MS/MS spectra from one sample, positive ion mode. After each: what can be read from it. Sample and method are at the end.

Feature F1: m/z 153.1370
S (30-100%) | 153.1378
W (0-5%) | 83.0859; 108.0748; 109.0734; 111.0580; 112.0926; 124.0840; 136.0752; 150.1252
Ion formula probably C9H17N2+. This scan alone may not settle the call. tR 876 s.

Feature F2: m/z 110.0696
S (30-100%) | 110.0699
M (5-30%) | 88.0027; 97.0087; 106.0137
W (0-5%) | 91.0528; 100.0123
Composition C5H8N3+; not identified further. This scan alone may not settle the call. tR 838 s.

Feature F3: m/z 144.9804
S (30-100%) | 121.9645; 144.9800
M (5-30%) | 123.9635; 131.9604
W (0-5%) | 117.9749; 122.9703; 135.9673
Likely inorganic or metal-containing ion. tR 845 s.

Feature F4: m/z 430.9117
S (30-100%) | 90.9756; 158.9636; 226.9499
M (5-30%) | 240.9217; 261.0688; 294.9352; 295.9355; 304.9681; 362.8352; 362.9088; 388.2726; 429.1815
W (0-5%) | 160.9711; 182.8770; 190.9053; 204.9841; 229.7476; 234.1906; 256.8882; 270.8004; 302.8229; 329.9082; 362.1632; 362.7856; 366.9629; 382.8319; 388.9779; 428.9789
Likely inorganic or metal-containing ion. tR 871 s.

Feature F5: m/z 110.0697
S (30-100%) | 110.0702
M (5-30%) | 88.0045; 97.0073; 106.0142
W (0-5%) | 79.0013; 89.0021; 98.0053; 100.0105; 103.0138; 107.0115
Composition C5H8N3+; not identified further. This scan alone may not settle the call. tR 876 s.

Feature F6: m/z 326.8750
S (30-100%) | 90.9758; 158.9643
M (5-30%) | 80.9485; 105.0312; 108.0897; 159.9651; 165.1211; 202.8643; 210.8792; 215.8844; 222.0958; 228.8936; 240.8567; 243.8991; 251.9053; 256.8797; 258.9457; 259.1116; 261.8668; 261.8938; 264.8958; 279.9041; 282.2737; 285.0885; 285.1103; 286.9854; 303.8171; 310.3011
Probably not a sample metabolite as such: salt cluster ion, C2H4O4Cl2F3Na3K+. This scan alone may not settle the call. tR 853 s.

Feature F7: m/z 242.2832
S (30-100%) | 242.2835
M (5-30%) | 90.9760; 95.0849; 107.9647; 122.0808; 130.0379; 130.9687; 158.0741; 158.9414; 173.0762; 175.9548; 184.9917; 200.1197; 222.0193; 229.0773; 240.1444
Composition C16H36N+; not identified further. This scan alone may not settle the call. tR 869 s.

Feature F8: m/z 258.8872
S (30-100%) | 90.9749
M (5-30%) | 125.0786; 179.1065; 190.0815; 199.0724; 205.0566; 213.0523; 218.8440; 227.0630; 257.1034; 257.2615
Probably not a sample metabolite as such: salt cluster ion, CH5O4Cl2Na3K+. This scan alone may not settle the call. tR 861 s.

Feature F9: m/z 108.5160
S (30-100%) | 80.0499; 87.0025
Likely inorganic or metal-containing ion. This scan alone may not settle the call. tR 850 s.

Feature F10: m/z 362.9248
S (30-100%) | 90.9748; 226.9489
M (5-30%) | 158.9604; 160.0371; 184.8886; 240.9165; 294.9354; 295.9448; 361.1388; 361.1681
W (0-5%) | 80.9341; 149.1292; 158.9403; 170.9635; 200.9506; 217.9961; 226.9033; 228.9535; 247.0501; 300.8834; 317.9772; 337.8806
Likely inorganic or metal-containing ion. tR 873 s.

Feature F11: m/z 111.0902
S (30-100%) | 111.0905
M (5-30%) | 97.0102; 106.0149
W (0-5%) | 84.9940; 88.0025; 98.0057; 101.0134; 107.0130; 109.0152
Ion formula probably C6H11N2+. This scan alone may not settle the call. tR 876 s.

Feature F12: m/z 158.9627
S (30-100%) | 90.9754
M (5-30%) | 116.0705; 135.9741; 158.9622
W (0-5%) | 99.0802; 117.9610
Likely inorganic or metal-containing ion. tR 863 s.

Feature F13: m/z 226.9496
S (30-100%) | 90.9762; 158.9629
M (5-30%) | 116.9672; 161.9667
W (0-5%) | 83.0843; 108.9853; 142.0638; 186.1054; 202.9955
Probably not a sample metabolite as such: salt cluster ion, C3HO4F3Na3+. tR 874 s.

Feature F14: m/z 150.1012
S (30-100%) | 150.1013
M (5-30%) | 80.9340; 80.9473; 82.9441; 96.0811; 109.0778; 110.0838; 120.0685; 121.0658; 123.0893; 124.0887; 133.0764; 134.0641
Composition C8H12N3+; not identified further. This scan alone may not settle the call. tR 872 s.

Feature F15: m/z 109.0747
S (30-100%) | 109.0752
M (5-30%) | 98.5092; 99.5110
Ion formula probably C6H9N2+. This scan alone may not settle the call. tR 846 s.

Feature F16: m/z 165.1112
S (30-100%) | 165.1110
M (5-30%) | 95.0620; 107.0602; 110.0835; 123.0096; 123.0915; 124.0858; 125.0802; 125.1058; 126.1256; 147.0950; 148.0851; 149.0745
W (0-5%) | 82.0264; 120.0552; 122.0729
Ion formula probably C8H13N4+. tR 869 s.
Peak assignments: 165.1110: C8H13N4+ (precursor); 148.0851: C8H10N3+ (NH3 lost); 125.1058: C7H13N2+ (CN2 lost); 125.0802: C5H9N4+ (C3H4 lost); 124.0858: C6H10N3+ (C2H3N lost); 123.0915: C7H11N2+ (CH2N2 lost); 120.0552: C6H6N3+ (C2H7N lost); 107.0602: C6H7N2+ (C2H6N2 lost)

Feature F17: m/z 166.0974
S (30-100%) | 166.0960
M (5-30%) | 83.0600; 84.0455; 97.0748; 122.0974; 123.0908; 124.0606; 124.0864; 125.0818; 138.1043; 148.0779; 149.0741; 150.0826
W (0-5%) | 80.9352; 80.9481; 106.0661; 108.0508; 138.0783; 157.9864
C8H12N3O+; most likely C8H11N3O as [M+H]+. No structure assigned. This scan alone may not settle the call. tR 858 s.
Peak assignments: 166.0960: C8H12N3O+ (precursor); 124.0864: C6H10N3+ (C2H2O lost); 123.0908: C7H11N2+ (HNCO lost); 97.0748: C5H9N2+ (C3H3NO lost); 83.0600: C4H7N2+ (C4H5NO lost)
Possible structures for C8H11N3O [M+H]+ (probability): 7% N-(2,5-dimethylpyrimidin-4-yl)acetamide, CC(=O)Nc1nc(C)ncc1C (in silico); 3% CC(=O)Nc1cnc(C)nc1C (in silico); 3% CC(=O)Nc1nc(C)cnc1C (in silico); 87% other

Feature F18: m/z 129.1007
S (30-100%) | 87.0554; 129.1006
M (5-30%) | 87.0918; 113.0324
C6H13N2O+; most likely C6H12N2O as [M+H]+. No structure assigned. tR 847 s.
Peak assignments: 129.1006: C6H13N2O+ (precursor); 87.0918: C4H11N2+ (C2H2O lost); 87.0554: C3H7N2O+ (C3H6 lost)

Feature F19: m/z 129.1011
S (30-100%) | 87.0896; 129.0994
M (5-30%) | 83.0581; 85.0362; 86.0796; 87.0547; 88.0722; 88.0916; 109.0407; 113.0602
Mass differences fit C2H2O to 87.0896, C3H6 to 87.0547, C2H6O to 83.0581. Fragments with one fitting formula: 87.0896 C4H11N2+, 87.0547 C3H7N2O+. tR 875 s.

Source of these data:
Species: Citrus sinensis
MS platform: maXis 4G
Preparation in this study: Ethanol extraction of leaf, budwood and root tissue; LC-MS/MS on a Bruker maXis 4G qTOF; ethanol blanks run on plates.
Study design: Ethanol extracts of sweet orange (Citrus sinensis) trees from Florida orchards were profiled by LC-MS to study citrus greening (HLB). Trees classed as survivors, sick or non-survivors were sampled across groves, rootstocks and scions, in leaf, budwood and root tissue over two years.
Sample metadata: strain: Parson Brown scion; material: Budwood; health: Survivor; setting: orchard grove; extract: ethanol; genotype: rootstock Sour Orange; disease rating: 2.5
Dataset: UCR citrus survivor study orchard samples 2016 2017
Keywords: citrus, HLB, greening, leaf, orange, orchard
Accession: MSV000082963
